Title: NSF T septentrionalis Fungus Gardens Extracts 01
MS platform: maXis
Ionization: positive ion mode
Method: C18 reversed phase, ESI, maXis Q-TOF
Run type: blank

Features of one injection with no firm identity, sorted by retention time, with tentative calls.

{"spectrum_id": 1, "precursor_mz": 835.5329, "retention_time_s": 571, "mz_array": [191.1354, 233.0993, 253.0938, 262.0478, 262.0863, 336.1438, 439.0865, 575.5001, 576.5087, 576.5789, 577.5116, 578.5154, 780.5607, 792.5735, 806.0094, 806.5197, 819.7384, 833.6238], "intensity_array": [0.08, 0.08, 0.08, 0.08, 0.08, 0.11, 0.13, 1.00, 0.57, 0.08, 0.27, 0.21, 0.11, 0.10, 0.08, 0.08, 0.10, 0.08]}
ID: Probably PI 34:2, C43H79O13P, as [M+H]+.
Peak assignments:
- m/z 575.5001 C37H67O4+
- m/z 576.5087 C37H68O4+•

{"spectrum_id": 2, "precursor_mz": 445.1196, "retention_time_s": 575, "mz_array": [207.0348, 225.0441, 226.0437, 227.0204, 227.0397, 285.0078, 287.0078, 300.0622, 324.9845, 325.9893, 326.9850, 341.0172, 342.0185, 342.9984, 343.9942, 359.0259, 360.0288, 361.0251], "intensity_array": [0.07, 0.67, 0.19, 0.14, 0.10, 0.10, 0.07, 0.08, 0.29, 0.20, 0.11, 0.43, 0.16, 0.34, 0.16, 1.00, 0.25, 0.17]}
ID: Likely siloxane background ion.

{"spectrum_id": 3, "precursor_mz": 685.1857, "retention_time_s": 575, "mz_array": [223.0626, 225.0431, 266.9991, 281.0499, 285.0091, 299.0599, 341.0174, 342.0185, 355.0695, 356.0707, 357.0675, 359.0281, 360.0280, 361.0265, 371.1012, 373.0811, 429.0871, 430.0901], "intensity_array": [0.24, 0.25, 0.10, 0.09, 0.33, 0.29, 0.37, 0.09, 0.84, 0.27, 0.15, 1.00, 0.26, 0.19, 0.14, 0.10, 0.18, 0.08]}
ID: Likely siloxane background ion.

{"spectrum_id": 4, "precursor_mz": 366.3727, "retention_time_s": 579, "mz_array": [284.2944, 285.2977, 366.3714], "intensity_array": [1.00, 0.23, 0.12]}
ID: Tentatively N-cyclohexyloctadecanamide, CCCCCCCCCCCCCCCCCC(=O)NC1CCCCC1 or a related isomer (C24H47NO, [M+H]+).
Peak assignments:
- m/z 284.2944 C18H38NO+ (C6H10 lost)
- m/z 366.3714 precursor
Structure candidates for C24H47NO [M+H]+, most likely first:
- 0.66 N-cyclohexyloctadecanamide, CCCCCCCCCCCCCCCCCC(=O)NC1CCCCC1
- 0.34 other

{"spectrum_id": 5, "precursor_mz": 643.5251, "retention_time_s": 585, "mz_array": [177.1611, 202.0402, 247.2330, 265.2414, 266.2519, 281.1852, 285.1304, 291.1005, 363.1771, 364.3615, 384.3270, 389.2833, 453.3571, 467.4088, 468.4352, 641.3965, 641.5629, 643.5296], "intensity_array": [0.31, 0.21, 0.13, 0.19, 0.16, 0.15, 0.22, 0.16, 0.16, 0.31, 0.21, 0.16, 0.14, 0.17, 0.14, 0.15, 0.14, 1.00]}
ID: Ion formula probably C41H71O5+. This scan alone may not settle the call. Much of the strong signal is not assigned to this ion.

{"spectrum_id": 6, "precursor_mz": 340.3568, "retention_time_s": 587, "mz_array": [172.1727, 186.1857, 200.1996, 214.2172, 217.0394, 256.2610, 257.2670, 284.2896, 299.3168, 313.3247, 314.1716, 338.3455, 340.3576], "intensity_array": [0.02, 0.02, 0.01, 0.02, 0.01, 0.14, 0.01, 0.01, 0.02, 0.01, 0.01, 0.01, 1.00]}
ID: The ion is C22H46NO+. This scan alone may not settle the call.

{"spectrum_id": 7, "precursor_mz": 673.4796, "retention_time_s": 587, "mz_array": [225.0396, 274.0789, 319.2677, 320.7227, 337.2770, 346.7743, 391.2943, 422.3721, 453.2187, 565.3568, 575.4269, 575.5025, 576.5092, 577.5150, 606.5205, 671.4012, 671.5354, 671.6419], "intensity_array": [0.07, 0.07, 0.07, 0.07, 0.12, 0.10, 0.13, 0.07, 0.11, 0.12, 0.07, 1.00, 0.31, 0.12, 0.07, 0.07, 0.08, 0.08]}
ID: Ion C37H70O8P+, likely [M+H]+ of C37H69O8P; structure open. Class: Glycerophospholipids.
Peak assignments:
- m/z 575.5025 C37H67O4+ (H3PO4 lost)
- m/z 576.5092 C37H68O4+•

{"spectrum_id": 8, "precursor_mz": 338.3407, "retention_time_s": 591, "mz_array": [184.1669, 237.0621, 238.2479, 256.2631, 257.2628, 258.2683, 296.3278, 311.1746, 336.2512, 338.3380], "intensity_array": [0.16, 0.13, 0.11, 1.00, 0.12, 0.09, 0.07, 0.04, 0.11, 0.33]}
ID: Ion C22H44NO+, likely [M+H]+ of C22H43NO; structure open. This scan alone may not settle the call.
Peak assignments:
- m/z 256.2631 C16H34NO+ (C6H10 lost)
- m/z 338.3380 precursor
Structure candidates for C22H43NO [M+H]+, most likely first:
- 0.31 N-cyclohexylhexadecanamide, CCCCCCCCCCCCCCCC(=O)NC1CCCCC1
- 0.69 other

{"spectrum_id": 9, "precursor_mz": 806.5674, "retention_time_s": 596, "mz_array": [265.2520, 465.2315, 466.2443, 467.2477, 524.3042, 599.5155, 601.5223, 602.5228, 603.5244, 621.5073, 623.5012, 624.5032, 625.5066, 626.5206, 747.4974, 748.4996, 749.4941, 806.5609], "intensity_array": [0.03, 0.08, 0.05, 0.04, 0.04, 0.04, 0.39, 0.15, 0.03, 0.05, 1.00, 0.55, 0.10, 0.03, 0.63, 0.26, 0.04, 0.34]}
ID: Ion formula probably C44H82NNaO8P+. Class: Glycerophospholipids.
Peak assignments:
- m/z 601.5223 C42H67NO+•
- m/z 806.5609 precursor

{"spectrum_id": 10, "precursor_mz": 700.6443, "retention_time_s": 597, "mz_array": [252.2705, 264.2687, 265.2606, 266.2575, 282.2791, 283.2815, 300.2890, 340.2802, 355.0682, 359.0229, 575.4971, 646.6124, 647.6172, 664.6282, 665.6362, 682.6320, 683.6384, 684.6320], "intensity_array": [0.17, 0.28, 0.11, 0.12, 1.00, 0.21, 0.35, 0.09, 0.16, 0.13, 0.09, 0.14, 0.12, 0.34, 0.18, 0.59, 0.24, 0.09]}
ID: Ion C42H86NO6+, likely [M+H]+ of C42H85NO6; structure open. Class: Sphingolipids.
Peak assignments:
- m/z 264.2687 C18H34N+
- m/z 282.2791 C18H36NO+
- m/z 300.2890 C18H38NO2+
- m/z 646.6124 C42H80NO3+ (3 H2O lost)
- m/z 682.6320 C42H84NO5+ (H2O lost)

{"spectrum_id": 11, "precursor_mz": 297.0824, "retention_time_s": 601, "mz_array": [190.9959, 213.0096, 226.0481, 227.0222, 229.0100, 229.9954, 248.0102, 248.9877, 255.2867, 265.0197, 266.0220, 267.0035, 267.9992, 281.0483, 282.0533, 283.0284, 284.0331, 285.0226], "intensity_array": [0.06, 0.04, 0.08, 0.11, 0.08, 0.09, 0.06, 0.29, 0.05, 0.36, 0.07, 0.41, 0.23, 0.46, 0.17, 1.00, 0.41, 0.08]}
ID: Likely siloxane background ion. This scan alone may not settle the call.

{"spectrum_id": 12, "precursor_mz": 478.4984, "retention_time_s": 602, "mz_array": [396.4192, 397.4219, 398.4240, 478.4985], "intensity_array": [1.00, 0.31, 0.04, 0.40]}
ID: Ion C32H64NO+, likely [M+H]+ of C32H63NO; structure open.
Peak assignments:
- m/z 396.4192 C26H54NO+ (C6H10 lost)
- m/z 478.4985 precursor

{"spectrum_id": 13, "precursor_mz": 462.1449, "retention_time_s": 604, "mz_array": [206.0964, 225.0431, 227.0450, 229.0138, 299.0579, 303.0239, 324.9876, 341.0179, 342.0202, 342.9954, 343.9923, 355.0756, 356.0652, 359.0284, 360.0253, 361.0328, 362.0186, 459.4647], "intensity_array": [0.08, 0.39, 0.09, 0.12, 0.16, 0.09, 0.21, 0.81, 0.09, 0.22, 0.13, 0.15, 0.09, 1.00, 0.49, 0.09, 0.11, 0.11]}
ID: Likely siloxane background ion.

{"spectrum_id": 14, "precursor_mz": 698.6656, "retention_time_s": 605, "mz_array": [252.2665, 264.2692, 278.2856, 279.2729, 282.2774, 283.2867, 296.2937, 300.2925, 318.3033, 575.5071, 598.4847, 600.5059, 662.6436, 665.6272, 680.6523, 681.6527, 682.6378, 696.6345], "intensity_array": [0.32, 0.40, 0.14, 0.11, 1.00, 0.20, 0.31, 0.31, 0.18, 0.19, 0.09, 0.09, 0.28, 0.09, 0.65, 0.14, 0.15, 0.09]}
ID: The ion is C43H88NO5+.

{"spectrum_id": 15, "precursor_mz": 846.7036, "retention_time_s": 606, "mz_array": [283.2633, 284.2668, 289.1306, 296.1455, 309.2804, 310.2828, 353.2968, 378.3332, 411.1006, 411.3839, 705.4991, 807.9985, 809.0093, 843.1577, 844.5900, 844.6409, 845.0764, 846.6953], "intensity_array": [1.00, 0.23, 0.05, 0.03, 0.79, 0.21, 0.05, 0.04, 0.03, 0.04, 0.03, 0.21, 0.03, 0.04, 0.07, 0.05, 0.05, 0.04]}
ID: Ion formula probably C48H96NO10+. This scan alone may not settle the call.

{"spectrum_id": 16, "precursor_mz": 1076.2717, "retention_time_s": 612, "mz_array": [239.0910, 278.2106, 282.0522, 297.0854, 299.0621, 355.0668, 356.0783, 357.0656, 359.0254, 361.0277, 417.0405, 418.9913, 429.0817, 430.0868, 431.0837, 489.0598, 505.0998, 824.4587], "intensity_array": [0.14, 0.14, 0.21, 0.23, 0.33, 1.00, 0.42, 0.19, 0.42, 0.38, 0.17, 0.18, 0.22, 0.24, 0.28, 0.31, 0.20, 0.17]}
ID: Likely siloxane background ion. This scan alone may not settle the call.

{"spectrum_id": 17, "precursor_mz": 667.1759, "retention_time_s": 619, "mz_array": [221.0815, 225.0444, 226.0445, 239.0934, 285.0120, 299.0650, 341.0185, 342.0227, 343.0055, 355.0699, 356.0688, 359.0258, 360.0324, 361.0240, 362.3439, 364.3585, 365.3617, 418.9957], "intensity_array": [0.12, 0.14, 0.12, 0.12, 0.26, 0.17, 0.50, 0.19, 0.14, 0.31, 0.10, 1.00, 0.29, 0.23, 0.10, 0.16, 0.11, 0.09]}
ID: Likely siloxane background ion.

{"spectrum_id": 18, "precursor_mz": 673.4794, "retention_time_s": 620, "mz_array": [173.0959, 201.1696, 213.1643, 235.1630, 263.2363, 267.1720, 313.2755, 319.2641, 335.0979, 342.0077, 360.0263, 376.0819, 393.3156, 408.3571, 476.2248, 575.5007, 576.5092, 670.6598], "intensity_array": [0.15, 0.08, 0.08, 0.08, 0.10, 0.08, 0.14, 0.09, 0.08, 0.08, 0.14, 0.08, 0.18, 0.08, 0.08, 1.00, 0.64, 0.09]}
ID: Ion C37H70O8P+, likely [M+H]+ of C37H69O8P; structure open. Class: Glycerophospholipids.
Peak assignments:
- m/z 173.0959 C12H13O+
- m/z 213.1643 C16H21+
- m/z 263.2363 C18H31O+
- m/z 267.1720 C12H28O4P+
- m/z 319.2641 C21H35O2+
- m/z 575.5007 C37H67O4+ (H3PO4 lost)
- m/z 576.5092 C37H68O4+•

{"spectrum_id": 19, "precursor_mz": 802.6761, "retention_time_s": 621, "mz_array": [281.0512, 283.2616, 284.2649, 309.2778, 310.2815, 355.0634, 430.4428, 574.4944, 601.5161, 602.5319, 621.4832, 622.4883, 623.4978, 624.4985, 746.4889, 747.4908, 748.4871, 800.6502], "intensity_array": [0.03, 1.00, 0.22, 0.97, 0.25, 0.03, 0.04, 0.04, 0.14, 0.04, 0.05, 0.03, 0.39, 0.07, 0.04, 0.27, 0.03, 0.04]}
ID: Ion formula probably C46H92NO9+.
Peak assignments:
- m/z 283.2616 C18H35O2+
- m/z 309.2778 C20H37O2+
- m/z 602.5319 C35H72NO6+

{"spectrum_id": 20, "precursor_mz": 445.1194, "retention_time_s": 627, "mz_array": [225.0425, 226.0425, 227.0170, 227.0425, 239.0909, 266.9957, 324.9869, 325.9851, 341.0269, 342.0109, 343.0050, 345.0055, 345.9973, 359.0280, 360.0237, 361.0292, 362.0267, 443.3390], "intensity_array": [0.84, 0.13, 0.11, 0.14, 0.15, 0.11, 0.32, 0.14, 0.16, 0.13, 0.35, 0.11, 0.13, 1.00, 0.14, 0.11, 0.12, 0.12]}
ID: Ion formula probably C23H20F3N2O2S+. Another ion of the same compound would help confirm this. Much of the strong signal is not assigned to this ion.

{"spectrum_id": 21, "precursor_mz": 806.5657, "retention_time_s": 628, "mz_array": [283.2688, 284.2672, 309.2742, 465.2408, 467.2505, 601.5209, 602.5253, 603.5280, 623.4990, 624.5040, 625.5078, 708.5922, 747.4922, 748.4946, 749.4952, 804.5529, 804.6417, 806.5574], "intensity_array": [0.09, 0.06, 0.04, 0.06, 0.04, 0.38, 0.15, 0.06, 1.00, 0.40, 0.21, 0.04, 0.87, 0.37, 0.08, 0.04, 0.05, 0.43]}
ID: Ion formula probably C44H82NNaO8P+. Class: Glycerophospholipids.
Peak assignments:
- m/z 747.4922 C41H73NaO8P+ (C3H9N lost)
- m/z 806.5574 precursor

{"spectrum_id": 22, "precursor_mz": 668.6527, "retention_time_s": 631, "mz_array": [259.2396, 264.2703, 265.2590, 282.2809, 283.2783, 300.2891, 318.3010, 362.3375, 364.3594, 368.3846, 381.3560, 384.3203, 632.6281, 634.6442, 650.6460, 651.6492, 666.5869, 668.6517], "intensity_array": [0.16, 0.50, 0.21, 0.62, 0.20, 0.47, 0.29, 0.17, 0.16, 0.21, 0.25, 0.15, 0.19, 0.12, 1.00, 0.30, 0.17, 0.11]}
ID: Tentatively the lipid Cer 42:0;O3 (C42H85NO4, [M+H]+).

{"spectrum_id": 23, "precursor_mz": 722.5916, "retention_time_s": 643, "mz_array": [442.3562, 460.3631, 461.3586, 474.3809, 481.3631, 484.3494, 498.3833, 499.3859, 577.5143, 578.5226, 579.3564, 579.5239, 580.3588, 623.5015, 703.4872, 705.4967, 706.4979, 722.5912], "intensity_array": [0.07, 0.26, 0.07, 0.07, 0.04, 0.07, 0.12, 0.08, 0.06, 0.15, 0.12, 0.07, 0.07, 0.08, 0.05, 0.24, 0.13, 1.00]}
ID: Ion formula probably C43H80NO7+.

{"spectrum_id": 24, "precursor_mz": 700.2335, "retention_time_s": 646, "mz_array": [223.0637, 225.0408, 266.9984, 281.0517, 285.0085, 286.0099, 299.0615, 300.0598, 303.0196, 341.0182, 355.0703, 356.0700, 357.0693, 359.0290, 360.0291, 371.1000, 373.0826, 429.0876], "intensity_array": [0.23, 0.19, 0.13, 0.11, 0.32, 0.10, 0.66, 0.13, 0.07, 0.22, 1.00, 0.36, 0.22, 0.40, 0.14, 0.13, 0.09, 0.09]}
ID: No formula scored well. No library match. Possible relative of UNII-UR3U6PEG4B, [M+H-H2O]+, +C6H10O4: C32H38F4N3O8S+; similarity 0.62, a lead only.

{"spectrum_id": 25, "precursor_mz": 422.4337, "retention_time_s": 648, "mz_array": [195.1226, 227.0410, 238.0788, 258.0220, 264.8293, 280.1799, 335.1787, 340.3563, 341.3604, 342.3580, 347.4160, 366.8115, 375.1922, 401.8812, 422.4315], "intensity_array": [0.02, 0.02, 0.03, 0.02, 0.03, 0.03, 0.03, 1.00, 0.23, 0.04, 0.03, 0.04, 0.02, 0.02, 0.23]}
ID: Ion formula probably C28H56NO+. This scan alone may not settle the call.
Peak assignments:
- m/z 340.3563 C22H46NO+ (C6H10 lost)
- m/z 422.4315 precursor
Structure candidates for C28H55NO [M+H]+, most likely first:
- 0.31 N-cyclohexyldocosanamide, CCCCCCCCCCCCCCCCCCCCCC(=O)NC1CCCCC1
- 0.69 other
